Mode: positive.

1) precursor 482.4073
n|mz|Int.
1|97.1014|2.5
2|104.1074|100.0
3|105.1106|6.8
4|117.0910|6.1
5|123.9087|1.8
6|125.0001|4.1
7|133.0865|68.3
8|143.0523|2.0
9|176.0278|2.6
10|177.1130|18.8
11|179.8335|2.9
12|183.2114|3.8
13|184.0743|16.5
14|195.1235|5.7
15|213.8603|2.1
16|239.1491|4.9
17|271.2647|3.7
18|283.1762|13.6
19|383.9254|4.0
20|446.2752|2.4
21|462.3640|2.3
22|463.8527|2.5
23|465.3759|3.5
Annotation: Best ion formula, uncertain: C25H56NO7+. tR 8.3 min.
Assigned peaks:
283.1762 C12H27O7+ loss of C13H29N
239.1491 C10H23O6+
195.1235 C8H19O5+
117.0910 C6H13O2+

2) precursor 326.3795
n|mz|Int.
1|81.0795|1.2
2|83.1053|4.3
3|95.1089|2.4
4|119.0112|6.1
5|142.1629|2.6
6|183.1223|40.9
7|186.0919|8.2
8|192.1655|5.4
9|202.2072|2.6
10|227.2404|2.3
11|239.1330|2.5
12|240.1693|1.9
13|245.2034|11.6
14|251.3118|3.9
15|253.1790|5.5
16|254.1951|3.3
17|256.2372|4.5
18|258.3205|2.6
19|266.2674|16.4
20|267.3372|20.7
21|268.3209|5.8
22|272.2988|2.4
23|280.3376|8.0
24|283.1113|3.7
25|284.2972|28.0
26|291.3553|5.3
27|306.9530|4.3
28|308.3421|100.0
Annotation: Best ion formula, uncertain: C22H48N+. A better scan would help confirm this. Some main peaks are unassigned, so the spectrum may be mixed. tR 8.3 min.

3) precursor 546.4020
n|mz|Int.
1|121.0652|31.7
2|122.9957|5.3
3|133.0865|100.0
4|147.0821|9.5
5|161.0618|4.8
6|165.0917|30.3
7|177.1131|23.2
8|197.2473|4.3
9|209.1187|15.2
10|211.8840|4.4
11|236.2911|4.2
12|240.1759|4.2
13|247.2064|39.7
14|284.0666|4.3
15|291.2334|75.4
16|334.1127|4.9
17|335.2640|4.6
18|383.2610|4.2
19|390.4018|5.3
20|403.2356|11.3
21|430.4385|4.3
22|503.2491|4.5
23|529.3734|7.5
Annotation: [M+NH4]+ of C29H52O8; a weak lead is CCCCCCCCCc1ccc(OCCOCCOCCOCCOCCOCCOCCO)cc1 or something close to it. tR 8.4 min.
Chance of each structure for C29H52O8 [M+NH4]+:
CCCCCCCCCc1ccc(OCCOCCOCCOCCOCCOCCOCCO)cc1 0.21
CCCCCCC(C)(C)c1ccc(OCCOCCOCCOCCOCCOCCOCCO)cc1 0.17
none of these 0.62
Assigned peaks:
403.2356 C20H35O8+ loss of C9H21N
291.2334 C19H31O2+
247.2064 C17H27O+
240.1759 C17H22N+
209.1187 C12H17O3+
165.0917 C10H13O2+
121.0652 C8H9O+

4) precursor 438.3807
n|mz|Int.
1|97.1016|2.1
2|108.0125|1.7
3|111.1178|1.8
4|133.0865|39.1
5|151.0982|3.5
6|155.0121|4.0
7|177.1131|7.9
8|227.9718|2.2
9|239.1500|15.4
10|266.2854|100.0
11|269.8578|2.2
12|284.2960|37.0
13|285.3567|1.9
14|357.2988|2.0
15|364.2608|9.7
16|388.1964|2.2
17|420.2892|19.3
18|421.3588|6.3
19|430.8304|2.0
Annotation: Best ion formula, uncertain: C23H52NO6+. A better scan would help confirm this. Some main peaks are unassigned, so the spectrum may be mixed. tR 8.4 min.

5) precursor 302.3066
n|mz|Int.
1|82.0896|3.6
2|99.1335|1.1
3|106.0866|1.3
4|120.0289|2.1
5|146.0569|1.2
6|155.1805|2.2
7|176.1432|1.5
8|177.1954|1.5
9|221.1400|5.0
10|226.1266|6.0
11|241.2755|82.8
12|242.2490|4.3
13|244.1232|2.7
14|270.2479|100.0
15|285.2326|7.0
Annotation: Composition C18H40NO2+; not identified further. Some main peaks are unassigned, so the spectrum may be mixed. tR 8.5 min.

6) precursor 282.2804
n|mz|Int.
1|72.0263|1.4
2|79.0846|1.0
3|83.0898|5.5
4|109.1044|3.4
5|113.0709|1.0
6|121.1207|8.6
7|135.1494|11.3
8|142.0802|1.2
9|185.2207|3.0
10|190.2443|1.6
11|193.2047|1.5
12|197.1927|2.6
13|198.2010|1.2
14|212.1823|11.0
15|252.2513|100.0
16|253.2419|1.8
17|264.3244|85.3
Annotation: Best ion formula, uncertain: C18H36NO+. A better scan would help confirm this. Some main peaks are unassigned, so the spectrum may be mixed. tR 8.5 min.

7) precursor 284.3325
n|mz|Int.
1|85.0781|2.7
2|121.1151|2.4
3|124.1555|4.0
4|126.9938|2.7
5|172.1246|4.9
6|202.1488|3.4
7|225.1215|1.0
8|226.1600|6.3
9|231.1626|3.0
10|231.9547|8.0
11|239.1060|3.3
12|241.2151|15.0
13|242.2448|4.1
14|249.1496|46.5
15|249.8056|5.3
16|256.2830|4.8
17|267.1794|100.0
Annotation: Best ion formula, uncertain: C19H42N+. A better scan would help confirm this. Some main peaks are unassigned, so the spectrum may be mixed. tR 8.5 min.

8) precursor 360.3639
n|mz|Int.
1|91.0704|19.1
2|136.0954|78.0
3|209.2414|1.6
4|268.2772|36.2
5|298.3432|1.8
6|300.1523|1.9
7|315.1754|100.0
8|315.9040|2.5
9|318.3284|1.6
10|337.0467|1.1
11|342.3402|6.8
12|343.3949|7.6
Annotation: Best ion formula, uncertain: C25H46N+. A better scan would help confirm this. Some main peaks are unassigned, so the spectrum may be mixed. tR 8.5 min.

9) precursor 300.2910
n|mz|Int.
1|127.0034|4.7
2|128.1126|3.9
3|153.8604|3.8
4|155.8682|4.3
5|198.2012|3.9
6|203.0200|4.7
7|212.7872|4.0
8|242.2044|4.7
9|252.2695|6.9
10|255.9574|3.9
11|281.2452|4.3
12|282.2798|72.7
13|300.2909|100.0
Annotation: Ion C18H38NO2+, likely [M+H]+ of C18H37NO2; structure open. tR 8.5 min.
Assigned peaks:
300.2909 precursor
282.2798 C18H36NO+ loss of H2O
252.2695 C17H34N+ loss of CH4O2

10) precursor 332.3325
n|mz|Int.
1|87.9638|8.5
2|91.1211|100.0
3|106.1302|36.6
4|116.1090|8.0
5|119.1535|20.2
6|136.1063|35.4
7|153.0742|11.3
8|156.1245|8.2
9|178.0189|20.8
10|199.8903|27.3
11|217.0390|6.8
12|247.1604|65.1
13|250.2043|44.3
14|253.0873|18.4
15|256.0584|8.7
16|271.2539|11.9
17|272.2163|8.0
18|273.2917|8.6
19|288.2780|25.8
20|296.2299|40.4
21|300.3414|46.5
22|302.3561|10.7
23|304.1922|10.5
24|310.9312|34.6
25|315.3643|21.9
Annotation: Best ion formula, uncertain: C23H42N+. A better scan would help confirm this. Some main peaks are unassigned, so the spectrum may be mixed. tR 8.5 min.

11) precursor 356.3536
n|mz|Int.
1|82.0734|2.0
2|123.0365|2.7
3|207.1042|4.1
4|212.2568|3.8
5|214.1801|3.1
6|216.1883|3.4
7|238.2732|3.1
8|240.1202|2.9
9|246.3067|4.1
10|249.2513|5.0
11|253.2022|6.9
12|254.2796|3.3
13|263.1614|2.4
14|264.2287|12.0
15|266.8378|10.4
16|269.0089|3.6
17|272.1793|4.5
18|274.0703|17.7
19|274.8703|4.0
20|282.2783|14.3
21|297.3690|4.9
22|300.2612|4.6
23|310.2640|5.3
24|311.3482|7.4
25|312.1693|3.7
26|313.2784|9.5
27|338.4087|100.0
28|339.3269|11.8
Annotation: Best ion formula, uncertain: C22H46NO2+. Some main peaks are unassigned, so the spectrum may be mixed. tR 8.6 min.

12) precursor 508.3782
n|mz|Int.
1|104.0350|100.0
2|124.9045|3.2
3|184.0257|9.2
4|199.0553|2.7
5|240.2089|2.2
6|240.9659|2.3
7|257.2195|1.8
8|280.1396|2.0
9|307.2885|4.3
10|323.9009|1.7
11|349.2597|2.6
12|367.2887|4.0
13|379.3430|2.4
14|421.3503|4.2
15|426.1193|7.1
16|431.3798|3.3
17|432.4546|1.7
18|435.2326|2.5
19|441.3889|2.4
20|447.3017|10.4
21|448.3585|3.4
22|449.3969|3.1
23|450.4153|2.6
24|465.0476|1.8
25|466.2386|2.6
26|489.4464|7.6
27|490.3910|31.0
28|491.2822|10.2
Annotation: Best ion formula, uncertain: C26H55NO6P+. tR 8.6 min.
Assigned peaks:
104.0350 C3H6NO3+

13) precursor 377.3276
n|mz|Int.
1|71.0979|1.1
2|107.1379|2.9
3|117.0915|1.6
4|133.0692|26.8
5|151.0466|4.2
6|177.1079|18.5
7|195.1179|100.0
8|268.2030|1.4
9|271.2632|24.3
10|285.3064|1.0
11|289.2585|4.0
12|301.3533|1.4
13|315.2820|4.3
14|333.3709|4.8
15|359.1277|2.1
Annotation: Best ion formula, uncertain: C21H45O5+. tR 8.6 min.

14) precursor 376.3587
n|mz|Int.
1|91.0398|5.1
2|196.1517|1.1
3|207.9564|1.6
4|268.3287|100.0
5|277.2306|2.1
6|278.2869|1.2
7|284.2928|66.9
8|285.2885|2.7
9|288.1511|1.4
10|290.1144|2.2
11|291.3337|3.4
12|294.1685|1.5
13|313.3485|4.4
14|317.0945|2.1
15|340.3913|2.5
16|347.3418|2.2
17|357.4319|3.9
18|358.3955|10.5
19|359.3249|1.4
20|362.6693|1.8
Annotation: Best ion formula, uncertain: C25H46NO+. Some main peaks are unassigned, so the spectrum may be mixed. tR 8.7 min.

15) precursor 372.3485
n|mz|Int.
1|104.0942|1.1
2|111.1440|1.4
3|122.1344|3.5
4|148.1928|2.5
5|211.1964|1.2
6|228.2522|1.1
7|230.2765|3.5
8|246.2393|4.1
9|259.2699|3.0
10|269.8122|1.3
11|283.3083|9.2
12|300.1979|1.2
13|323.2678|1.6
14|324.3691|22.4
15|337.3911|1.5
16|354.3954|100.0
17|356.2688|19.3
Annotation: Best ion formula, uncertain: C22H46NO3+. Some main peaks are unassigned, so the spectrum may be mixed. tR 8.8 min.

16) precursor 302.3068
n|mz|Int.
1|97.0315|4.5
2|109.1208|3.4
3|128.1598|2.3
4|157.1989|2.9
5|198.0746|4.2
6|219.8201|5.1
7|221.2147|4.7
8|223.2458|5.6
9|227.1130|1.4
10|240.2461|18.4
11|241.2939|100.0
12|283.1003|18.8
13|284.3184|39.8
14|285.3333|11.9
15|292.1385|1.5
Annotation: Best ion formula, uncertain: C18H40NO2+. Some main peaks are unassigned, so the spectrum may be mixed. tR 8.8 min.

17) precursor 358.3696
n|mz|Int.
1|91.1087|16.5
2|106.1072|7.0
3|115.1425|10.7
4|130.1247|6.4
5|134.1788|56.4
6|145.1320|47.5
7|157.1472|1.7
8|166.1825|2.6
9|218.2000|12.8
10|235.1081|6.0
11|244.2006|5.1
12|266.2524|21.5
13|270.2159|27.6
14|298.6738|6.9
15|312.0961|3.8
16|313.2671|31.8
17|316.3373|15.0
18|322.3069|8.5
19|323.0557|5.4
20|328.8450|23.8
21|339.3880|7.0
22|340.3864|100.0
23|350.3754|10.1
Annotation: Best ion formula, uncertain: C22H48NO2+. Some main peaks are unassigned, so the spectrum may be mixed. tR 8.8 min.

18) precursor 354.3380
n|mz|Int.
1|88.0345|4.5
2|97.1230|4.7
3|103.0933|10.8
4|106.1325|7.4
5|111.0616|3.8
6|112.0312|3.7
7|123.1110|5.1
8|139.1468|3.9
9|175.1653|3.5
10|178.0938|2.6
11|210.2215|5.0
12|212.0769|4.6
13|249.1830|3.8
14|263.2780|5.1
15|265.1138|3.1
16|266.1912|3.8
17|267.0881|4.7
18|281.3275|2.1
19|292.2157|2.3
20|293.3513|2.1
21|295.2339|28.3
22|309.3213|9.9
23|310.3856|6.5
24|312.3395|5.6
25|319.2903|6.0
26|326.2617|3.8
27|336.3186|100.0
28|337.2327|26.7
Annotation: Best ion formula, uncertain: C22H44NO2+. Some main peaks are unassigned, so the spectrum may be mixed. tR 8.9 min.

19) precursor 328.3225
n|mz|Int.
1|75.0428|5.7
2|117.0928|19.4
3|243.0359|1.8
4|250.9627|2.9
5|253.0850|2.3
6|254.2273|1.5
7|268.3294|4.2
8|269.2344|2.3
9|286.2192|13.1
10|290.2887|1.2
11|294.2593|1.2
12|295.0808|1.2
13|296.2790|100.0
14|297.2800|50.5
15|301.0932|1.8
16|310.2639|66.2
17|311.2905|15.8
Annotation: Composition C20H42NO2+; not identified further. Some main peaks are unassigned, so the spectrum may be mixed. tR 8.9 min.

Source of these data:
Source: Homo sapiens
Mass spectrometer: LTQ Orbitrap Velos
Time: 48 h
Treatment: viral protein S plasmid
Material: cells
Strain: HEK293T
Dataset: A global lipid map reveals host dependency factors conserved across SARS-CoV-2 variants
